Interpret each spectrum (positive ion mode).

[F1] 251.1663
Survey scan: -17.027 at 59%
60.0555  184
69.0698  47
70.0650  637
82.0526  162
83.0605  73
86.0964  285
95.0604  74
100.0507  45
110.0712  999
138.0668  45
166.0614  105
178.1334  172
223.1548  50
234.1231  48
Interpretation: Not annotated. RT 878 s. Energy setting: 50.

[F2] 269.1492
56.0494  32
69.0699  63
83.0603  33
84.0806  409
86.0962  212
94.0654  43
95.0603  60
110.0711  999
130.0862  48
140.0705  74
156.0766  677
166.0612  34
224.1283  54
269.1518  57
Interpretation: Ion formula probably C13H21N2O4+. The spectrum may be mixed. RT 873 s. Energy setting: 50.

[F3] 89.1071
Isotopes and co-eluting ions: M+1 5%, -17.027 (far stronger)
44.0495  54 "C2H6N+ (C2H7N lost)"
61.0105  33
72.0807  999 "C4H10N+ (NH3 lost)"
Interpretation: Tentatively Putrescine, NCCCCN (C4H12N2, [M+H]+). Class: Organonitrogen compounds. (p = 0.66). RT 871 s. Energy setting: 50.
Chance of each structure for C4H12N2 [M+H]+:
  Putrescine, NCCCCN (0.66)
  N-Ethylethylenediamine, CCNCCN (0.11)
  something else (0.23)

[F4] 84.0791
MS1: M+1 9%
42.0338  12 "C2H4N+ (C3H6 lost)"
55.0540  16 "C4H7+ (CH3N lost)"
56.0494  208 "C3H6N+ (C2H4 lost)"
67.0540  14 "C5H7+ (NH3 lost)"
69.0571  8
84.0807  999 "C5H10N+ precursor"
Interpretation: Likely formula C5H9N ([M+H]+, ion C5H10N+). (p = 0.87). RT 875 s. Energy setting: 50.
Chance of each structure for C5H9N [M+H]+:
  Pentanenitrile, CCCCC#N (0.11)
  2-ethyl-3-methyl-2H-azirine, CCC1N=C1C (0.05)
  2-Methylbutyronitrile, CCC(C)C#N (0.05)
  something else (0.79)

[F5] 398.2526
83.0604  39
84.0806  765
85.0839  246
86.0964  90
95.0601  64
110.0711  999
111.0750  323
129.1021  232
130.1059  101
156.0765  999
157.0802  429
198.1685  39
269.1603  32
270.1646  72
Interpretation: Fragments with one fitting formula: 156.0765 C6H10N3O2+, 129.1021 C6H13N2O+, 110.0711 C5H8N3+, 95.0601 C5H7N2+, 86.0964 C5H12N+, 84.0806 C5H10N+. Possible markers: 110.0711 (histidine immonium), 84.0806 (lysine or pipecolate immonium). RT 870 s. Energy setting: 50.

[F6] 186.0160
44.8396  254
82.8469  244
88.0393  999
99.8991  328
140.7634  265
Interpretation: Composition C3H9NO6P+; not identified further. This scan alone may not settle the call. Some main peaks are unassigned, so the spectrum may be mixed. RT 872 s. Energy setting: 50.

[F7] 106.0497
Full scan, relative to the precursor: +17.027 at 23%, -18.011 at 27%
53.2675  70
60.0443  999 "C2H6NO+ (CH2O2 lost)"
63.2993  56
88.0393  125 "C3H6NO2+ (H2O lost)"
94.3944  67
Interpretation: Likely formula C3H7NO3 ([M+H]+, ion C3H8NO3+). Class: Carboxylic acids and derivatives. (p = 1.00). RT 881 s. Energy setting: 50.
Chance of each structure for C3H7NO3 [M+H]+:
  SERINE, NC(CO)C(=O)O (0.46)
  something else (0.54)

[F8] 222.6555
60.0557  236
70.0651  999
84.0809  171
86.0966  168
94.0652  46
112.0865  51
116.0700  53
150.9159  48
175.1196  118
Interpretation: No confident match or formula. RT 877 s. Energy setting: 50.

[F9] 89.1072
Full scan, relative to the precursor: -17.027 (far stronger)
49.3740  143
57.3780  141
72.0807  999 "C4H10N+ (NH3 lost)"
86.1638  130
86.7127  131
Interpretation: Likely formula C4H12N2 ([M+H]+, ion C4H13N2+). Class: Organonitrogen compounds. This scan alone may not settle the call. (p = 0.81). RT 880 s. Energy setting: 50.
Chance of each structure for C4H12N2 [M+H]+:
  Putrescine, NCCCCN (0.32)
  1,1-Dimethylethylenediamine, CN(C)CCN (0.08)
  something else (0.60)

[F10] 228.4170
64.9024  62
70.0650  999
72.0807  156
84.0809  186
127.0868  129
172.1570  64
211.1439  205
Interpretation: No annotation. The spectrum may be mixed. RT 874 s. Energy setting: 50.

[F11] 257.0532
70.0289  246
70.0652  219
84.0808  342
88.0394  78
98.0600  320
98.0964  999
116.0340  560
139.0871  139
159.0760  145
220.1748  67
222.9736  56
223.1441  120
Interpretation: Losses from the precursor: C2H8NO4P to 116.0340. Fragments with one fitting formula: 159.0760 C6H11N2O3+, 116.0340 C4H6NO3+, 98.0600 C5H8NO+, 88.0394 C3H6NO2+, 70.0652 C4H8N+, 70.0289 C3H4NO+. Possible markers: 70.0652 (proline immonium). The spectrum may be mixed. RT 880 s. Energy setting: 50.

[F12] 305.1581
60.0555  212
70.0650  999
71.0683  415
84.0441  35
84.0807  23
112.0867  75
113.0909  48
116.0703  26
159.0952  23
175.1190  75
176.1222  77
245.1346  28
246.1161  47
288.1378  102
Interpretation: Fragments with one fitting formula: 112.0867 C5H10N3+, 70.0650 C4H8N+. Possible markers: 70.0650 (proline immonium). The spectrum may be mixed. RT 873 s. Energy setting: 50.

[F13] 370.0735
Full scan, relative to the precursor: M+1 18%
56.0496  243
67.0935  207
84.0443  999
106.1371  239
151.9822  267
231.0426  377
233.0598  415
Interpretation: Fragments with one fitting formula: 84.0443 C4H6NO+, 56.0496 C3H6N+. Possible markers: 84.0443 (glutamate or glutamine fragment). Ranked ion formulas (unconfirmed): C21H13N3O2P+ (score 0.13, explains 65%). RT 870 s. Energy setting: 50.

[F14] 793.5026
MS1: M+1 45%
84.0807  323 "C5H10N+"
87.0448  279 "C4H7O2+"
108.8937  272
110.0716  757 "C5H8N3+"
138.8307  260
156.0768  999 "C6H10N3O2+"
229.8934  260
238.7790  269
321.0022  291
397.2558  390
Interpretation: Ion formula probably C36H65N12O8+. Class: Polypeptides. (p = 0.87). RT 872 s. Energy setting: 50.

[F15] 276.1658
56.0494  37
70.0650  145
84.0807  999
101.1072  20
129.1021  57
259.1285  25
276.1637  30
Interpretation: Fragments with one fitting formula: 129.1021 C6H13N2O+, 70.0650 C4H8N+. Ranked ion formulas (unconfirmed): C10H22N5O4+ (score 0.26, explains 95%). The spectrum may be mixed. RT 880 s. Energy setting: 50.

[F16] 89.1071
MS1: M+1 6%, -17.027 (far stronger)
40.6638  22
55.7076  27
72.0807  999 "C4H10N+ (NH3 lost)"
73.6558  22
Interpretation: Likely formula C4H12N2 ([M+H]+, ion C4H13N2+). This scan alone may not settle the call. (p = 0.78). RT 875 s. Energy setting: 50.
Chance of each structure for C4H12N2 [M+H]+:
  Putrescine, NCCCCN (0.33)
  N-Ethylethylenediamine, CCNCCN (0.04)
  1,1-Dimethylethylenediamine, CN(C)CCN (0.04)
  something else (0.59)

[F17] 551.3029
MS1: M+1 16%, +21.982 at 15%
70.0651  560 "C4H8N+"
75.0246  265
84.0806  999 "C5H10N+"
129.1019  484 "C6H13N2O+"
152.1948  254
Interpretation: Ion formula probably C22H43N6O10+. This ion alone may not settle the call. (p = 0.62). RT 878 s. Energy setting: 50.

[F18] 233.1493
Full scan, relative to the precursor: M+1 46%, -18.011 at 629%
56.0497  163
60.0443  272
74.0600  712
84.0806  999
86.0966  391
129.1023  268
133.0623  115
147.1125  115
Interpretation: Fragments with one fitting formula: 147.1125 C6H15N2O2+, 129.1023 C6H13N2O+, 86.0966 C5H12N+, 84.0806 C5H10N+, 74.0600 C3H8NO+, 60.0443 C2H6NO+, 56.0497 C3H6N+. Possible markers: 86.0966 (leucine or isoleucine immonium), 84.0806 (lysine or pipecolate immonium). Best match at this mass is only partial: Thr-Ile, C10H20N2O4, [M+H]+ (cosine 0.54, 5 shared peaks). RT 877 s. Energy setting: 50.

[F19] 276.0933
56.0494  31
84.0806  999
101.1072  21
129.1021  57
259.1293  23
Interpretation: Unknown. The spectrum may be mixed. RT 877 s. Energy setting: 50.

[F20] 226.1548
70.0650  999 "C4H8N+"
84.0809  500 "C5H10N+"
104.8651  156
125.0708  659 "C6H9N2O+"
154.0745  259 "C7H10N2O2+•"
209.1271  843
226.1530  255 "C11H20N3O2+ precursor"
Interpretation: Likely formula C11H19N3O2 ([M+H]+, ion C11H20N3O2+). Class: Carboxylic acids and derivatives. (p = 0.82). RT 875 s. Energy setting: 50.
Chance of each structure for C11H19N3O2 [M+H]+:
  NCCCCC1NC(=O)C2CCCN2C1=O (0.30)
  something else (0.70)

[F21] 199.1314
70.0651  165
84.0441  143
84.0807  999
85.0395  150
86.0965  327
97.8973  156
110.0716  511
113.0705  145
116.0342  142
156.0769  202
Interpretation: Fragments with one fitting formula: 156.0769 C6H10N3O2+, 110.0716 C5H8N3+. Possible markers: 110.0716 (histidine immonium). RT 881 s. Energy setting: 50.

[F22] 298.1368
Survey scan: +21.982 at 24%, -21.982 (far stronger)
81.0047  430
170.0419  615 "C5H9NNaO4+"
265.7985  596
298.1375  999 "C11H21N3NaO5+ precursor"
Interpretation: Ion formula probably C11H21N3NaO5+. This scan alone may not settle the call. (p = 0.70). RT 873 s. Energy setting: 50.

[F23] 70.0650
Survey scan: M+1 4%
41.0385  7 "C3H5+ (CH3N lost)"
43.0542  12 "C3H7+ (HCN lost)"
68.0491  8
70.0650  999 "C4H8N+ precursor"
Interpretation: Composition C4H8N+; not identified further. Possibly formed in the source. (p = 0.99). RT 878 s. Energy setting: 50.

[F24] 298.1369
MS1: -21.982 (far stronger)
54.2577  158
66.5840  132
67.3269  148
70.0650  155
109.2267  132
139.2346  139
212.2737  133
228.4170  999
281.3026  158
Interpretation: Composition C11H21N3NaO5+; not identified further. This ion alone may not settle the call. Some main peaks are unassigned, so the spectrum may be mixed. RT 879 s. Energy setting: 50.

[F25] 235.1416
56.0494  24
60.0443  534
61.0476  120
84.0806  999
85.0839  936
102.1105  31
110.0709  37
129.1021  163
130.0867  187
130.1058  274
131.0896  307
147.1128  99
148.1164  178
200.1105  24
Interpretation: Fragments with one fitting formula: 147.1128 C6H15N2O2+, 129.1021 C6H13N2O+, 84.0806 C5H10N+, 60.0443 C2H6NO+. Possible markers: 84.0806 (lysine or pipecolate immonium). The spectrum may be mixed. RT 879 s. Energy setting: 50.

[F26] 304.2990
60.0555  179
70.0650  999 "C4H8N+"
84.0442  38
97.0760  22
98.0596  27
112.0867  101
115.0863  23
116.0708  29
158.0919  29
175.1189  149
244.1287  30
245.1125  41
270.1078  21
287.1349  107
Interpretation: [M]+ of C21H38N; a weak lead is Benzododecinium, CCCCCCCCCCCC[N+](C)(C)Cc1ccccc1 or something close to it. (p = 0.68) The spectrum may be mixed. RT 877 s. Energy setting: 50.
Chance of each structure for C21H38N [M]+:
  Benzododecinium, CCCCCCCCCCCC[N+](C)(C)Cc1ccccc1 (0.68)
  something else (0.32)

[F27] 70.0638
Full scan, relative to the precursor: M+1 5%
41.0385  7 "C3H5+ (CH3N lost)"
43.0541  10 "C3H7+ (HCN lost)"
68.0495  8
70.0650  999 "C4H8N+ precursor"
Interpretation: Ion formula probably C4H8N+. (p = 0.88). RT 875 s. Energy setting: 50.

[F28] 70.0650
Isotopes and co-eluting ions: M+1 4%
43.0542  14 "C3H7+ (HCN lost)"
68.0493  8
70.0650  999 "C4H8N+ precursor"
Interpretation: Composition C4H8N+; not identified further. (p = 0.99). RT 873 s. Energy setting: 50.

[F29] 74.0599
40.8672  34
46.0651  37 "C2H8N+ (CO lost)"
46.8904  39
56.0494  909 "C3H6N+ (H2O lost)"
57.0334  496 "C3H5O+ (NH3 lost)"
60.4514  36
66.8481  35
74.0600  999 "C3H8NO+ precursor"
Interpretation: Composition C3H8NO+; not identified further. Possibly formed in the source. (p = 1.00). RT 879 s. Energy setting: 50.

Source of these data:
Sample origin: Escherichia coli
Acquired on: Thermo Orbitrap Exploris 240
Material: culture supernatant
Strain: clinical isolate
Time: 2 h
Dose: 4x MIC
Title: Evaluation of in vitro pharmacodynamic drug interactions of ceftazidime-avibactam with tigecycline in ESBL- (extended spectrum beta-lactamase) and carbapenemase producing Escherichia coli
